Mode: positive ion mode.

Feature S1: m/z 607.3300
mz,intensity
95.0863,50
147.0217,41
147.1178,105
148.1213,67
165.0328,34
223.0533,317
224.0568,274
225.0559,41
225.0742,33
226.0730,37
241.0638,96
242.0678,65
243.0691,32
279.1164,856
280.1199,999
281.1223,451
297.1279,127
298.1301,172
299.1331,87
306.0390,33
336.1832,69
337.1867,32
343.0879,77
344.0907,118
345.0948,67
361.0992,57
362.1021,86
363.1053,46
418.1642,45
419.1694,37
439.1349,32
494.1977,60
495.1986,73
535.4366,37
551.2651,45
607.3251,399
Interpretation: By mass alone: 147.1178 C11H15+, 95.0863 C7H11+. Formula: undetermined. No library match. Retention time: 59.6 min.

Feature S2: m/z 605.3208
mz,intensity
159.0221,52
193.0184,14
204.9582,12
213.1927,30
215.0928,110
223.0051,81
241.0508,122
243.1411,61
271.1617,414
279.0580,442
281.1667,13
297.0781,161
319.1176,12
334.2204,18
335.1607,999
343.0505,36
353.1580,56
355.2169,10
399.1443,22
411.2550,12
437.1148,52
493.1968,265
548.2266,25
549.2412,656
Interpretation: Composition C33H51O6P2+; not identified further. A better scan would help confirm this. Retention time: 59.7 min.

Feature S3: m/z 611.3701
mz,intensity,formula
443.1804,129,C28H28O3P+
499.2437,999,C32H36O3P+
555.3063,295,C36H44O3P+ (C4H8 lost)
611.3690,23,C40H52O3P+ precursor
Interpretation: Best ion formula, uncertain: C40H52O3P+. Class: Benzene and substituted derivatives. Confidence 0.66. Retention time: 59.7 min.
Chance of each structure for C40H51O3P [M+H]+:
CC(C)(C)c1ccc(OP(Oc2ccc(-c3ccccc3)cc2)Oc2ccc(C(C)(C)C)cc2C(C)(C)C)c(C(C)(C)C)c1 (in silico): 0.10
none of these: 0.90

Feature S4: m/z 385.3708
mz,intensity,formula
93.0706,312,C7H9+
95.0863,796,C7H11+
97.1019,731,C7H13+
107.0861,369,C8H11+
109.0660,425,C7H9O+
109.1024,671,C8H13+
121.1024,825,C9H13+
133.1013,727,C10H13+
135.1173,482,C10H15+
147.1185,999,C11H15+
161.1345,488,C12H17+
163.1476,346,
164.9443,294,
197.0052,549,
253.2923,243,
260.3102,387,
265.2695,235,
292.8181,315,
306.3658,266,
326.1028,275,
328.0804,301,
329.0917,571,
367.3420,733,
Interpretation: Best ion formula, uncertain: C24H49O3+. Confidence 0.81. Retention time: 59.7 min.
Chance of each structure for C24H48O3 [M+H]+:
methyl 15-hydroxytricosanoate, CCCCCCCCC(O)CCCCCCCCCCCCCC(=O)OC: 0.05
methyl 16-hydroxytricosanoate, CCCCCCCC(O)CCCCCCCCCCCCCCC(=O)OC: 0.05
methyl 14-hydroxytricosanoate, CCCCCCCCCC(O)CCCCCCCCCCCCC(=O)OC: 0.05
methyl 10-hydroxytricosanoate, CCCCCCCCCCCCCC(O)CCCCCCCCC(=O)OC: 0.05
methyl 18-hydroxytricosanoate, CCCCCC(O)CCCCCCCCCCCCCCCCC(=O)OC: 0.05
none of these: 0.75

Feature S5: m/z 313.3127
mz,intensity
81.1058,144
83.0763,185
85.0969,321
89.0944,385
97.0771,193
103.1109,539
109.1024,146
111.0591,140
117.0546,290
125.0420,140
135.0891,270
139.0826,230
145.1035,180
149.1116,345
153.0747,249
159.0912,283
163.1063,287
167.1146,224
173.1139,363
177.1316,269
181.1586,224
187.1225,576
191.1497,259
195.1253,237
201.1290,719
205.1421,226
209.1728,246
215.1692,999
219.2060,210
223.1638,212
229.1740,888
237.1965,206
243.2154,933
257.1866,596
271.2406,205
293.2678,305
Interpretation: Best ion formula, uncertain: C20H41O2+. Some main peaks are unassigned, so the spectrum may be mixed. Retention time: 59.7 min.

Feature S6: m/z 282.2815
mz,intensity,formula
95.0863,129,C7H11+
97.0657,57,C6H9O+
97.1020,224,C7H13+
100.0765,96,C5H10NO+
107.0864,39,C8H11+
109.1021,95,C8H13+
111.0814,65,C7H11O+
111.1177,147,C8H15+
114.0923,160,C6H12NO+
121.1021,101,C9H13+
123.1179,57,C9H15+
125.0970,64,C8H13O+
125.1335,40,C9H17+
128.1080,123,C7H14NO+
135.1178,135,C10H15+
137.1336,37,C10H17+
139.1128,66,C9H15O+
142.1237,89,C8H16NO+
149.1336,120,C11H17+
151.1492,28,C11H19+
153.1286,43,C10H17O+
156.1396,66,C9H18NO+
163.1494,75,
165.1649,32,C12H21+
167.1444,28,C11H19O+
170.1552,49,C10H20NO+
177.1653,58,
181.1602,27,C12H21O+
184.1710,39,C11H22NO+ (C7H14 lost)
191.1811,41,
198.1866,38,C12H24NO+ (C6H12 lost)
212.2024,41,C13H26NO+ (C5H10 lost)
226.2179,37,C14H28NO+ (C4H8 lost)
247.2440,317,C18H31+ (H2O + NH3 lost)
265.2548,282,C18H33O+ (NH3 lost)
282.2813,999,C18H36NO+ precursor
Interpretation: Tentatively the lipid FA 18:1 amide (C18H35NO, [M+H]+). Confidence 0.53. Retention time: 59.9 min.

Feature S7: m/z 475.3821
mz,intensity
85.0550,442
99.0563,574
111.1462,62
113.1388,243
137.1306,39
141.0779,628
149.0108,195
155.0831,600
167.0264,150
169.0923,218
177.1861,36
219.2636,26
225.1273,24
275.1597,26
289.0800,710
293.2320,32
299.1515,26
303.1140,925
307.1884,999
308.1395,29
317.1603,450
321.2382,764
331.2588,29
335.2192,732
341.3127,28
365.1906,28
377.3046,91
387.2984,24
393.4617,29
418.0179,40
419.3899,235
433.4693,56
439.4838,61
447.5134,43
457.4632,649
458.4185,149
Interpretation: Composition C30H51O4+; not identified further. A better scan would help confirm this. Some main peaks are unassigned, so the spectrum may be mixed. Retention time: 60.0 min.

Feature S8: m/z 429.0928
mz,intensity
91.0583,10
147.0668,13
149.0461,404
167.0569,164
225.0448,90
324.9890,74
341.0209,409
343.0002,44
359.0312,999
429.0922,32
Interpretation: Likely siloxane background ion. Confidence 0.95. Retention time: 60.1 min.

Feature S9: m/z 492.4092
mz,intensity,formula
95.0865,192,C7H11+
97.1018,101,C7H13+
109.1021,161,C8H13+
121.1024,79,C9H13+
124.9007,51,
133.0129,52,
135.1172,48,C10H15+
149.0243,81,C8H5O3+
208.1693,69,
228.2340,999,C14H30NO+
240.0075,46,
265.2565,65,
282.2797,83,
297.0932,58,
347.9541,44,
347.9804,47,
348.7776,48,
359.0292,86,
369.3813,45,
428.9154,49,
487.6854,58,
Interpretation: Best ion formula, uncertain: C30H54NO4+. This ion alone may not settle the call. Confidence 0.63. Retention time: 60.2 min.

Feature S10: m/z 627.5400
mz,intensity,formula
91.0550,105,C7H7+
93.0707,69,C7H9+
95.0864,201,C7H11+
97.0655,20,
97.1020,67,C7H13+
105.0708,81,C8H9+
107.0865,46,C8H11+
109.1021,147,C8H13+
111.1174,49,C8H15+
117.0708,47,C9H9+
119.0865,137,C9H11+
121.1023,67,C9H13+
123.0813,27,
123.1178,79,C9H15+
131.0863,50,C10H11+
133.1022,108,C10H13+
135.1176,37,
137.1339,33,
145.1024,29,
147.1180,76,C11H15+
157.1022,38,
159.1174,24,
161.1335,30,
171.1177,21,
175.1487,26,
189.1651,26,
203.1809,201,C15H23+
267.2711,86,C18H35O+
269.2286,61,C20H29+
287.2389,24,
312.3009,21,
341.3077,958,C21H41O3+
395.3186,85,C24H43O4+
443.1553,23,
450.9832,31,
627.5389,999,C41H71O4+ precursor
Interpretation: Best ion formula, uncertain: C41H71O4+. Retention time: 60.3 min.

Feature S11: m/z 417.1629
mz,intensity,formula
91.0553,13,
117.0109,999,
135.0216,11,
147.0217,237,C5H8O3P+
147.1179,140,C11H15+
159.0219,42,C6H8O3P+
159.0812,12,
161.1341,16,
165.0324,225,
181.0357,31,
183.0517,13,
189.1648,15,
199.0466,24,
210.9936,65,C5H9O5P2+
215.0848,32,
215.1444,26,
223.0536,22,
229.0042,168,C5H11O6P2+
241.0646,15,
271.2076,18,
279.1169,18,
287.0253,11,
305.0360,83,C11H15O6P2+
331.0887,45,C14H21O5P2+ (C5H10O lost)
353.1904,11,
361.0992,261,C15H23O6P2+ (C4H8 lost)
387.1514,40,
417.1621,727,C19H31O6P2+ precursor
Interpretation: [M+H]+ of C19H30O6P2; a weak lead is CC(C)(C)c1ccc(OP2OCC3(COP(O)OC3)CO2)c(C(C)(C)C)c1 or something close to it. Confidence 0.52. Retention time: 60.4 min.
Chance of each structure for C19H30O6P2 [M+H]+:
CC(C)(C)c1ccc(OP2OCC3(COP(O)OC3)CO2)c(C(C)(C)C)c1: 0.35
CC(C)(C)c1cccc(C(C)(C)C)c1OP1OCC2(COP(O)OC2)CO1 (in silico): 0.03
none of these: 0.62

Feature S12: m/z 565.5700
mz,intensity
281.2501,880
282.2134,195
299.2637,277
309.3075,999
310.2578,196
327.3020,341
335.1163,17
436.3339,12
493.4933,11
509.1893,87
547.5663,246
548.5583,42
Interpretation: Composition C36H73N2O2+; not identified further. A better scan would help confirm this. Retention time: 60.5 min.

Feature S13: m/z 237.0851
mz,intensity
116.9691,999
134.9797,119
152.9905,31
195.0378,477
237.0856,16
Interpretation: Likely calcium adduct ion: CaC8H21O3S+. Confidence 0.93. Retention time: 60.6 min.

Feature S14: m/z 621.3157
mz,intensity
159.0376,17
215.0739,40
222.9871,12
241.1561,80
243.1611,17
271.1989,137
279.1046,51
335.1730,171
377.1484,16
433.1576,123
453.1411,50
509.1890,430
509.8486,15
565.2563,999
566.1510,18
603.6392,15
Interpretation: Composition C33H51O7P2+; not identified further. A better scan would help confirm this. Some main peaks are unassigned, so the spectrum may be mixed. Retention time: 60.7 min.

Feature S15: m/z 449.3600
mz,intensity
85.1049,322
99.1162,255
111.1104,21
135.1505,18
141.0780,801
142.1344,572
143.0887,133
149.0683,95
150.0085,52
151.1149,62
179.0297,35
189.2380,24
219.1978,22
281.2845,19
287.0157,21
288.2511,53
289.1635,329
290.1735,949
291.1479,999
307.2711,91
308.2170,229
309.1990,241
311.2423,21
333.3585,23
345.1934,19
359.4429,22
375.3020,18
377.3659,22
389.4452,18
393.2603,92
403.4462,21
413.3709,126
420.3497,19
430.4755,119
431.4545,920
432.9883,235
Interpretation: By mass alone: 142.1344 C7H16N3+, 141.0780 C5H9N4O+. Formula: undetermined. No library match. Retention time: 60.7 min.

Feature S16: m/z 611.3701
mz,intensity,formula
443.1807,111,C28H28O3P+
499.2438,999,C32H36O3P+
555.3065,313,C36H44O3P+ (C4H8 lost)
611.3699,35,C40H52O3P+ precursor
Interpretation: Best ion formula, uncertain: C40H52O3P+. Class: Benzene and substituted derivatives. Confidence 0.66. Retention time: 60.8 min.
Chance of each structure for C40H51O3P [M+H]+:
CC(C)(C)c1ccc(OP(Oc2ccc(-c3ccccc3)cc2)Oc2ccc(C(C)(C)C)cc2C(C)(C)C)c(C(C)(C)C)c1 (in silico): 0.10
none of these: 0.90

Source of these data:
Source: Mus musculus
MS platform: LTQ Orbitrap Velos
Preparation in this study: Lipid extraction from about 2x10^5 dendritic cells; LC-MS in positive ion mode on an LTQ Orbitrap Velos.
Time: 4 h
Treatment: mock inoculum
Method: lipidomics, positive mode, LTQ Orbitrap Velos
Material: dendritic cells
Dataset: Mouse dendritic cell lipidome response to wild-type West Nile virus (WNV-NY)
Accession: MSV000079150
